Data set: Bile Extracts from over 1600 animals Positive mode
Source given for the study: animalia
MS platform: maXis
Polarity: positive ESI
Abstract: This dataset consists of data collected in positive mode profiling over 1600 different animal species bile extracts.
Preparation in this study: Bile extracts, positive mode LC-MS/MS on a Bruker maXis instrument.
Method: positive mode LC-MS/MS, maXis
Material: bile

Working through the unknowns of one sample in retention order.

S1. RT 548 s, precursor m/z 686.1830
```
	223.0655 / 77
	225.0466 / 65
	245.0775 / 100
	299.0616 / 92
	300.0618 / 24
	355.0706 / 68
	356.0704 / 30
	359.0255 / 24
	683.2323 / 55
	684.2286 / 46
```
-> Reads as siloxane background ion. This scan alone may not settle the call. Confidence 0.93.

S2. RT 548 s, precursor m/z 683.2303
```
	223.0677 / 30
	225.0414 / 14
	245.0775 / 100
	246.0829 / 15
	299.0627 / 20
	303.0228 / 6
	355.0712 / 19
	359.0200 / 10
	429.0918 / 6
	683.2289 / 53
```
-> Reads as siloxane background ion. Confidence 0.95.

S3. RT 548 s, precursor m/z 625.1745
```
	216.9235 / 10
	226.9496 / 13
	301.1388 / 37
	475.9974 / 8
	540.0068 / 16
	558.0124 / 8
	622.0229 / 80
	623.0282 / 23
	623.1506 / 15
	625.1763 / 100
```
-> Ion formula probably C28H33O16+. The call may need more than this one scan. Much of the strong signal is not assigned to this ion.

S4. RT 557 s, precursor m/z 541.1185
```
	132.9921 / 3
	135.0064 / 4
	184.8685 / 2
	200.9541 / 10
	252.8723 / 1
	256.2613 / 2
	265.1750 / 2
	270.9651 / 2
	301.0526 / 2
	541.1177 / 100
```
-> Reads as siloxane background ion. This scan alone may not settle the call. Confidence 0.92.

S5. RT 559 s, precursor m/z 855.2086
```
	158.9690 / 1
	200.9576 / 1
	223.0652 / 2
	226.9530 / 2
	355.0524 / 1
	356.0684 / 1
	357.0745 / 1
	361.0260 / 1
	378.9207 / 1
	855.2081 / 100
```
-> Ion formula probably C42H40NaO18+. This scan alone may not settle the call. Confidence 0.78.

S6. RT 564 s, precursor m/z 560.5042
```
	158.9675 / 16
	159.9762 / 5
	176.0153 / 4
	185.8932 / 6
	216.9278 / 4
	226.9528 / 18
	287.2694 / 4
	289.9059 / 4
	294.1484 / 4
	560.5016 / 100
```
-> Reads as inorganic or metal-containing ion. This scan alone may not settle the call. Confidence 0.75.

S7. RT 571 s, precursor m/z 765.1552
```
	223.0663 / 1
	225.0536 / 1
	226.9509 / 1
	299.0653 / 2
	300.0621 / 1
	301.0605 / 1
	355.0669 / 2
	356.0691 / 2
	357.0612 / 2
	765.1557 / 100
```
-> Reads as siloxane background ion. This scan alone may not settle the call. Confidence 0.93.

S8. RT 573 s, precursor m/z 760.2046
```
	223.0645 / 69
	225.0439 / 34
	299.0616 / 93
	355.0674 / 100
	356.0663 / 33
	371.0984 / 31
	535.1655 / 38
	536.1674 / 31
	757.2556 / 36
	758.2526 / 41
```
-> Reads as siloxane background ion. Confidence 0.95.

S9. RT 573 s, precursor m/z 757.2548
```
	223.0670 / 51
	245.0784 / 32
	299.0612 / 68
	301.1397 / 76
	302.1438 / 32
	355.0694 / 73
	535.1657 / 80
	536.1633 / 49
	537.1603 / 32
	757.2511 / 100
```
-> Reads as siloxane background ion. This scan alone may not settle the call. Confidence 0.93.

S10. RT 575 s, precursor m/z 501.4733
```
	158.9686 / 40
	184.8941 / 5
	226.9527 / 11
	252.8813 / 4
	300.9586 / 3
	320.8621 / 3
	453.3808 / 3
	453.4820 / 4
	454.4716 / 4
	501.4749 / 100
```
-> Ion formula C31H62N2NaO+; adduct and structure open. This ion alone may not settle the call.

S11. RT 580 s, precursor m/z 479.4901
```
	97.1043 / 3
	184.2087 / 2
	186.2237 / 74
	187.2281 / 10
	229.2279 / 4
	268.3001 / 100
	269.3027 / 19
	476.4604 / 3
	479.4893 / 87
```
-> Ion formula probably C31H63N2O+. This scan alone may not settle the call.

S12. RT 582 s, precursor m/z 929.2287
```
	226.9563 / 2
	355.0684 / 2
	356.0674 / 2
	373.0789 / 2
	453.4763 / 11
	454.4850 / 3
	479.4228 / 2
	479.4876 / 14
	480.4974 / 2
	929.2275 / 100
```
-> Reads as siloxane background ion. This scan alone may not settle the call. Confidence 0.93.

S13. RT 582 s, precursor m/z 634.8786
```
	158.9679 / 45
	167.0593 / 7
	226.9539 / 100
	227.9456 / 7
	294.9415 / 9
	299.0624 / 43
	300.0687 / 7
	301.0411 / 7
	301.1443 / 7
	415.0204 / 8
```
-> Reads as inorganic or metal-containing ion. This scan alone may not settle the call. Confidence 0.78.

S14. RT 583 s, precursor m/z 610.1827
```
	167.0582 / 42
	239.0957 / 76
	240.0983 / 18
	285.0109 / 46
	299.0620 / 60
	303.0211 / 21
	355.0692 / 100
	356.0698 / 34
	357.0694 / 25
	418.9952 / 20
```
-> Reads as siloxane background ion. This scan alone may not settle the call. Confidence 0.93.

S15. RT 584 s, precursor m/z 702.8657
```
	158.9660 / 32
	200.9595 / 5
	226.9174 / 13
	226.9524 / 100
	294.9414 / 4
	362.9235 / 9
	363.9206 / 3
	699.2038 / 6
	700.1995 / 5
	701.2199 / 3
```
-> Probably not a sample metabolite as such: salt cluster ion, C10O10F15Na6+. Confidence 0.64.

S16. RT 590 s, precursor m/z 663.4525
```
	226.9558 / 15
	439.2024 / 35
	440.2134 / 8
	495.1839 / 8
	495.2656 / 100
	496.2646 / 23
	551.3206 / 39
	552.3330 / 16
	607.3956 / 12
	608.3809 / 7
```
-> Likely Tris(2,4-di-tert-butylphenyl)phosphate, CC(C)(C)c1ccc(OP(=O)(Oc2ccc(C(C)(C)C)cc2C(C)(C)C)Oc2ccc(C(C)(C)C)cc2C(C)(C)C)c(C(C)(C)C)c1 (C42H63O4P, [M+H]+). Likely class: Organic phosphoric acids and derivatives. Confidence 0.80.
Ranked candidates for C42H63O4P [M+H]+: Tris(2,4-di-tert-butylphenyl)phosphate, CC(C)(C)c1ccc(OP(=O)(Oc2ccc(C(C)(C)C)cc2C(C)(C)C)Oc2ccc(C(C)(C)C)cc2C(C)(C)C)c(C(C)(C)C)c1: 0.80 | something else: 0.20
Annotated peaks: m/z 439.2024 C26H32O4P+ | m/z 495.2656 C30H40O4P+ | m/z 552.3330 C34H49O4P+•

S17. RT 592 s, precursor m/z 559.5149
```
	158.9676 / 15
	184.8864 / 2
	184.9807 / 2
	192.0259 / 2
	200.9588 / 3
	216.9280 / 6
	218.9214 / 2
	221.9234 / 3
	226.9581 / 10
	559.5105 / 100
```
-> Reads as inorganic or metal-containing ion. This scan alone may not settle the call. Confidence 0.76.

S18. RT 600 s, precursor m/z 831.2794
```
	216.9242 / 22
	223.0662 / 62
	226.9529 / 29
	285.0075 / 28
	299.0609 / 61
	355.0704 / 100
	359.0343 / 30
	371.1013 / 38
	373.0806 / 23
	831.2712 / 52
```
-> Reads as siloxane background ion. Confidence 0.95.

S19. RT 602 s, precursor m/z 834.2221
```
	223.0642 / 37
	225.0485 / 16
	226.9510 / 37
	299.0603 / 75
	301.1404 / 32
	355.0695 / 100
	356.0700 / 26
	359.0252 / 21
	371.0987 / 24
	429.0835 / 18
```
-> Reads as siloxane background ion. Confidence 0.95.

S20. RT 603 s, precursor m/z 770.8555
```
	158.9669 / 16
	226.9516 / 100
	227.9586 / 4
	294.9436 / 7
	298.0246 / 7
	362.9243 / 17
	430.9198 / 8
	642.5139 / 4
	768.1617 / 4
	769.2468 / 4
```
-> Probably not a sample metabolite as such: salt cluster ion, C11H7O18F6Na10+. This scan alone may not settle the call. Confidence 0.81.

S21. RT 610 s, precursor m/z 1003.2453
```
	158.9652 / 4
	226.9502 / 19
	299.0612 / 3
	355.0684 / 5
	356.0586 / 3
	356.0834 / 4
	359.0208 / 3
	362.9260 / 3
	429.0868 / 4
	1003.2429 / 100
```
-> Reads as siloxane background ion. This scan alone may not settle the call. Confidence 0.93.

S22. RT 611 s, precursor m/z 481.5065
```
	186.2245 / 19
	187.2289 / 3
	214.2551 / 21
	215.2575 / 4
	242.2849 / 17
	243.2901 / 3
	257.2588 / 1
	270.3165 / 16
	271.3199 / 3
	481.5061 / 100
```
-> Ion formula probably C31H65N2O+. This scan alone may not settle the call.

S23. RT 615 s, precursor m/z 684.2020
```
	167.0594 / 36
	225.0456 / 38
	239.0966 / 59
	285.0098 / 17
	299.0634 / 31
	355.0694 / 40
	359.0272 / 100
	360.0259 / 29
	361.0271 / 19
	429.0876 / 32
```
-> Reads as siloxane background ion. Confidence 0.95.

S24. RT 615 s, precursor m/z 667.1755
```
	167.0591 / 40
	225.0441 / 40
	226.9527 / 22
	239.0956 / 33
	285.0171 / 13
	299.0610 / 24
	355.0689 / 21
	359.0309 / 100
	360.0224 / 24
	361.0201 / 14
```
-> Reads as siloxane background ion. Confidence 0.95.

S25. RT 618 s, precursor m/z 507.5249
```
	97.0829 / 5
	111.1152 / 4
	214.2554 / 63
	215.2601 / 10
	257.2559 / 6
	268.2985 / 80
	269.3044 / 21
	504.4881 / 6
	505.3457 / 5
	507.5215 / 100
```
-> Ion formula C33H67N2O+; adduct and structure open. This scan alone may not settle the call.

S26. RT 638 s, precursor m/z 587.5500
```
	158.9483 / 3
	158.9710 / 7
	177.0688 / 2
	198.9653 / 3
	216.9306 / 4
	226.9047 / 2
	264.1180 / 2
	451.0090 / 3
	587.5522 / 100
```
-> Reads as inorganic or metal-containing ion. This scan alone may not settle the call. Confidence 0.78.

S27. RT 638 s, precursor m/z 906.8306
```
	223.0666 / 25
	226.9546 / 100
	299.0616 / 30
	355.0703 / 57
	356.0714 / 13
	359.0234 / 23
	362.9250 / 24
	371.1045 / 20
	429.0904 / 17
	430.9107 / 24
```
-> Probably not a sample metabolite as such: salt cluster ion, C13H13O26Na14+. This scan alone may not settle the call. Confidence 0.76.

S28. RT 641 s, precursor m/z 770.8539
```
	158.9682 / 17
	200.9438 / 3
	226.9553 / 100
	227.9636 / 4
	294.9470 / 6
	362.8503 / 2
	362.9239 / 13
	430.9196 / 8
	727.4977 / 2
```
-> Probably not a sample metabolite as such: salt cluster ion, C11H7O18F6Na10+. Confidence 0.90.

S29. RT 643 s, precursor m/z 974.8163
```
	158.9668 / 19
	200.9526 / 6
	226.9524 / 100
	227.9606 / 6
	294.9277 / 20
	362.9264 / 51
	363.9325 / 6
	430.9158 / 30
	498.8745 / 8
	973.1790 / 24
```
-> Ion formula probably C63H108NO6+. Much of the strong signal is not assigned to this ion.

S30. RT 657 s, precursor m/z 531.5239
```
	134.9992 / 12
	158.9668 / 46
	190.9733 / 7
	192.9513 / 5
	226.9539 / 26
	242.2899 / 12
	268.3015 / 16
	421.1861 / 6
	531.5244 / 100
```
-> Ion formula probably C33H68N2NaO+. This ion alone may not settle the call.
